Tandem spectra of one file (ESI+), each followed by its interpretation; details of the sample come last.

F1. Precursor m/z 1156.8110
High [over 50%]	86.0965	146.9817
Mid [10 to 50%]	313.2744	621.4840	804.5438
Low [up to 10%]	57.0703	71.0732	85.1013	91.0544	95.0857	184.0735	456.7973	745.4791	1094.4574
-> Fragments with one fitting formula: 95.0857 C7H11+, 86.0965 C5H12N+, 57.0703 C4H9+. No confident formula. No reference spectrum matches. Retention time: 490 s.

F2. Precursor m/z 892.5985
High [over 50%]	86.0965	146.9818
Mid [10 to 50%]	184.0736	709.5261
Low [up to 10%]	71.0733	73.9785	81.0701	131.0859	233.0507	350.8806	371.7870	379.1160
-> Fragments with one fitting formula: 131.0859 C10H11+, 86.0965 C5H12N+. No confident formula. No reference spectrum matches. Retention time: 494 s.

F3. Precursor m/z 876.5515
High [over 50%]	86.0965 [C5H12N+]	146.9817 [C2H5NaO4P+]
Mid [10 to 50%]	184.0732
Low [up to 10%]	55.9397	57.0703 [C4H9+]	71.0856 [C5H11+]	81.0700 [C6H9+]	87.1000	95.0856 [C7H11+]	148.9857	301.7004	423.8100	693.4823 [C38H71NaO7P+]	697.8173
-> Likely the lipid PC 42:10 (C50H80NO8P, [M+Na]+). This scan alone may not settle the call. Retention time: 491 s.

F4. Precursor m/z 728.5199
High [over 50%]	146.9818 [C2H5NaO4P+]	184.0733
Mid [10 to 50%]	86.0965 [C5H12N+]	264.2681 [C18H34N+]
Low [up to 10%]	57.0705 [C4H9+]	71.0860	85.1013	95.0854 [C7H11+]	126.0551	186.0755	204.0870	523.4708	545.4541 [C33H62NaO4+]	669.4401
-> Tentative composition C38H76NNaO8P+. Retention time: 489 s.

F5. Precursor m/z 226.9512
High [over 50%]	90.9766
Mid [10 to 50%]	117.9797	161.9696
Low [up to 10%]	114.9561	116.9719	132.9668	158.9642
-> Reads as inorganic or metal-containing ion. Retention time: 495 s.

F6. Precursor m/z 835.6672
High [over 50%]	86.0965 [C5H12N+]	146.9818 [C2H5NaO4P+]	184.0734
Mid [10 to 50%]	185.0771	652.6113
Low [up to 10%]	67.0546 [C5H7+]	71.0732	81.0701 [C6H9+]	87.0999	95.0855 [C7H11+]	124.9999	186.0780	653.6002	776.5935 [C44H84NNaO6P+ (loss of C3H9N)]
-> Tentative composition C47H93N2NaO6P+. Retention time: 491 s.

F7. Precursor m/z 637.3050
High [over 50%]	337.0233 [C11H15O8P2+]	525.1802 [C25H35O8P2+]	581.2429 [C29H43O8P2+ (loss of C4H8)]
Mid [10 to 50%]	57.0703 [C4H9+]	83.0492 [C5H7O+]	147.1169 [C11H15+]	239.0464 [C11H12O4P+]	393.0861 [C15H23O8P2+]	469.1174 [C21H27O8P2+]	582.2471	637.3058 [precursor]
Low [up to 10%]	159.0804 [C11H11O+]	227.0477 [C10H12O4P+]	526.1832
-> Tentative composition C33H51O8P2+. Retention time: 487 s.
Ranked candidates for C33H50O8P2 [M+H]+: CC(C)(C)c1ccc(OP2(=O)OCC3(CO2)COP(=O)(Oc2ccc(C(C)(C)C)cc2C(C)(C)C)OC3)c(C(C)(C)C)c1: 0.49; something else: 0.51

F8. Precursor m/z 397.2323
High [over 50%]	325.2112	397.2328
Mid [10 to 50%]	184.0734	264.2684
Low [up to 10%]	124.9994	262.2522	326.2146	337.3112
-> Formula candidates: C20H33N2O6+ 0.10. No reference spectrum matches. Retention time: 491 s.

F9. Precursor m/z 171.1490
High [over 50%]	72.0446 [C3H6NO+ (loss of C6H13N)]	89.0710 [C3H9N2O+ (loss of C6H10)]	171.1492 [precursor]
Mid [10 to 50%]	83.0856 [C6H11+ (loss of C3H8N2O)]
Low [up to 10%]	88.9525	100.1120 [C6H14N+ (loss of C3H5NO)]	130.0608	148.9766
-> Likely formula C9H18N2O ([M+H]+, ion C9H19N2O+). Retention time: 499 s.
Ranked candidates for C9H18N2O [M+H]+: 3-Cyclohexyl-1,1-dimethylurea, CN(C)C(=O)NC1CCCCC1: 0.28; something else: 0.72

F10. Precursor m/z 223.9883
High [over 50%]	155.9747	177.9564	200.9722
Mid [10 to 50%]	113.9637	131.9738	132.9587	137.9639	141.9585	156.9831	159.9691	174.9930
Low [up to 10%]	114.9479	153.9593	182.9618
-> Reads as inorganic or metal-containing ion. Retention time: 492 s.

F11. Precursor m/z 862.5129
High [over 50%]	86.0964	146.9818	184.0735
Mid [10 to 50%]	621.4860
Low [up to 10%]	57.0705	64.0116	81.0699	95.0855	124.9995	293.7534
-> Fragments with one fitting formula: 95.0855 C7H11+, 86.0964 C5H12N+, 81.0699 C6H9+. No confident formula. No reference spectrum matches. Retention time: 493 s.

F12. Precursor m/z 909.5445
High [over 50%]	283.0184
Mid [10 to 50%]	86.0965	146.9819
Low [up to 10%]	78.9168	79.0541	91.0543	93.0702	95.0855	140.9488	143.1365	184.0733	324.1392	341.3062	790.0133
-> Fragments with one fitting formula: 93.0702 C7H9+, 91.0543 C7H7+, 86.0965 C5H12N+. No confident formula. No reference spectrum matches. Retention time: 503 s.

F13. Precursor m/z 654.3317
High [over 50%]	337.0233 [C11H15O8P2+]	581.2430 [C29H43O8P2+ (loss of C4H11N)]	637.3055 [C33H51O8P2+ (loss of NH3)]
Mid [10 to 50%]	57.0703 [C4H9+]	83.0492 [C5H7O+]	147.1168 [C11H15+]	239.0467 [C11H12O4P+]	393.0863 [C15H23O8P2+]	469.1177 [C21H27O8P2+]	525.1802 [C25H35O8P2+]	582.2459	638.3084
Low [up to 10%]	91.0543 [C7H7+]	526.1823
-> [M+NH4]+ of C33H50O8P2; best candidate, uncertain: CC(C)(C)c1ccc(OP2(=O)OCC3(CO2)COP(=O)(Oc2ccc(C(C)(C)C)cc2C(C)(C)C)OC3)c(C(C)(C)C)c1. Retention time: 486 s.
Ranked candidates for C33H50O8P2 [M+NH4]+: CC(C)(C)c1ccc(OP2(=O)OCC3(CO2)COP(=O)(Oc2ccc(C(C)(C)C)cc2C(C)(C)C)OC3)c(C(C)(C)C)c1: 0.64; something else: 0.36

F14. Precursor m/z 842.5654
High [over 50%]	86.0965 [C5H12N+]	184.0733
Mid [10 to 50%]	146.9820 [C2H5NaO4P+]	659.4992
Low [up to 10%]	57.0704	95.0855 [C7H11+]	117.0698	162.9552	163.1086	185.0765	741.2117	754.6880
-> Tentative composition C47H82NNaO8P+. Retention time: 497 s.

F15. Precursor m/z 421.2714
High [over 50%]	155.0103 [C3H8O5P+]
Mid [10 to 50%]	57.0703 [C4H9+]	71.0858 [C5H11+]	81.0700 [C6H9+]	85.1012 [C6H13+]	95.0855 [C7H11+]	98.9841 [H4O4P+]	109.1010 [C8H13+]
Low [up to 10%]	67.0544 [C5H7+]	69.0701 [C5H9+]	83.0857 [C6H11+]	86.0964	97.1013 [C7H13+]	123.1170 [C9H15+]
-> Tentative composition C21H42O6P+. Retention time: 493 s.
Ranked candidates for C21H41O6P [M+H]+: CPA(18:0/0:0), CCCCCCCCCCCCCCCCCC(=O)OCC1COP(=O)(O)O1: 0.41; something else: 0.59

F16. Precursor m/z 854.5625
High [over 50%]	86.0965 [C5H12N+]	146.9818 [C2H5NaO4P+]	184.0733
Mid [10 to 50%]	671.5003
Low [up to 10%]	60.0812	67.0545	71.0731	79.0543	81.0701 [C6H9+]	91.0543 [C7H7+]	93.0700 [C7H9+]	95.0856 [C7H11+]	124.9999	185.0774
-> Tentative composition C48H82NNaO8P+. This ion alone may not settle the call. Retention time: 501 s.

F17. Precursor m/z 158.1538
High [over 50%]	158.1540 [precursor]
Mid [10 to 50%]	90.9766	102.0913 [C5H12NO+ (loss of C4H8)]
Low [up to 10%]	57.0703 [C4H9+]	64.9778	112.1117 [C7H14N+ (loss of C2H6O)]	117.9593	135.9699	146.9614
-> Likely formula C9H19NO ([M+H]+, ion C9H20NO+). Retention time: 492 s.

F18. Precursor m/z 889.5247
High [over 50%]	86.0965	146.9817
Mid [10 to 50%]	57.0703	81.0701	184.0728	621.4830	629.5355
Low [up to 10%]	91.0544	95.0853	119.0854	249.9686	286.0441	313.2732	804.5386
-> Fragments with one fitting formula: 119.0854 C9H11+, 95.0853 C7H11+, 91.0544 C7H7+, 86.0965 C5H12N+, 81.0701 C6H9+, 57.0703 C4H9+. No confident formula. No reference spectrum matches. Retention time: 489 s.

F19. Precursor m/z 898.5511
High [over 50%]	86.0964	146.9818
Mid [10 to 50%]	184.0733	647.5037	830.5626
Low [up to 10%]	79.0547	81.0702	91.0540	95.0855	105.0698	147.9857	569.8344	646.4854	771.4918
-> Fragments with one fitting formula: 86.0964 C5H12N+, 81.0702 C6H9+. No confident formula. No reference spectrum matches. Retention time: 499 s.

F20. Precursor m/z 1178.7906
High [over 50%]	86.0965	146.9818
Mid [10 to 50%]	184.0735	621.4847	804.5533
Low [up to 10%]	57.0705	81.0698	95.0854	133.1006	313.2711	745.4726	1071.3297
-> Fragments with one fitting formula: 95.0854 C7H11+, 86.0965 C5H12N+, 81.0698 C6H9+. No confident formula. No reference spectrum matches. Retention time: 490 s.

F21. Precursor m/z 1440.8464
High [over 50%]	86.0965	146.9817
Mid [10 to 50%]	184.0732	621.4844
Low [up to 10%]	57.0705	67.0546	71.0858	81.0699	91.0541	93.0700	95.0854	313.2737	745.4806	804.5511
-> Fragments with one fitting formula: 95.0854 C7H11+, 86.0965 C5H12N+, 81.0699 C6H9+, 71.0858 C5H11+. No confident formula. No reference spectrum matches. Retention time: 487 s.

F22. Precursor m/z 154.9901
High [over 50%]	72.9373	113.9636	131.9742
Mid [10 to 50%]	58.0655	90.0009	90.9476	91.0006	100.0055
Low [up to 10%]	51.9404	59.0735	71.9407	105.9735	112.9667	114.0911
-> Reads as inorganic or metal-containing ion. Retention time: 500 s.

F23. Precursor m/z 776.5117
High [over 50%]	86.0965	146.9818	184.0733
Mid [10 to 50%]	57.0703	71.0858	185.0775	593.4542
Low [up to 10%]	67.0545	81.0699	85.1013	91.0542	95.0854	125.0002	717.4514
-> Fragments with one fitting formula: 95.0854 C7H11+, 91.0542 C7H7+, 86.0965 C5H12N+, 85.1013 C6H13+, 81.0699 C6H9+, 71.0858 C5H11+, 67.0545 C5H7+, 57.0703 C4H9+. No confident formula. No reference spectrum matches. Retention time: 502 s.

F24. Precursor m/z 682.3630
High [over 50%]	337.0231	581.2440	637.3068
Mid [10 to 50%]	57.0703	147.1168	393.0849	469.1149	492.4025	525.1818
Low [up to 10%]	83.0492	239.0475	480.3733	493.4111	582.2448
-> Losses from the precursor: C2H7N to 637.3068. Fragments with one fitting formula: 147.1168 C11H15+, 83.0492 C5H7O+, 57.0703 C4H9+. Formula candidates: C35H58NO8P2+ 0.21. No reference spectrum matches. Retention time: 486 s.

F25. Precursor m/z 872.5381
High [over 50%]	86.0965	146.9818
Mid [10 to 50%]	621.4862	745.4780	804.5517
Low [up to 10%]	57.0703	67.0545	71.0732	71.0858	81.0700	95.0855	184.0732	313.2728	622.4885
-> Fragments with one fitting formula: 95.0855 C7H11+, 86.0965 C5H12N+, 81.0700 C6H9+, 71.0858 C5H11+, 57.0703 C4H9+. No confident formula. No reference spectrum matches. Retention time: 499 s.

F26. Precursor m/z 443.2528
High [over 50%]	443.2533 [precursor]
Mid [10 to 50%]	176.9926 [C3H7NaO5P+]
Low [up to 10%]	86.0965	87.0231	90.9767
-> Tentative composition C21H41NaO6P+. Retention time: 490 s.

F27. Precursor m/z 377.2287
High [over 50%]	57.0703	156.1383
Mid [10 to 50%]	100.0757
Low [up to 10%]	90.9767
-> Fragments with one fitting formula: 156.1383 C9H18NO+, 100.0757 C5H10NO+, 57.0703 C4H9+. Formula candidates: C17H33N2O7+ 0.19. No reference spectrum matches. Retention time: 490 s.

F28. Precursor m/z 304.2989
High [over 50%]	304.2991 [precursor]
Mid [10 to 50%]	80.0496 [C5H6N+]	90.9766
Low [up to 10%]	51.9354	57.0703 [C4H9+]	76.0052	90.1118	113.0601	189.2383
-> Composition C21H38N+; not identified further. This scan alone may not settle the call. Retention time: 502 s.

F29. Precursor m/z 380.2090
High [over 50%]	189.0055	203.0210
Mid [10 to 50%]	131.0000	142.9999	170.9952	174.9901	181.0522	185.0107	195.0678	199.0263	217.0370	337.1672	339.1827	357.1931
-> Reads as metal adduct ion. Retention time: 502 s.
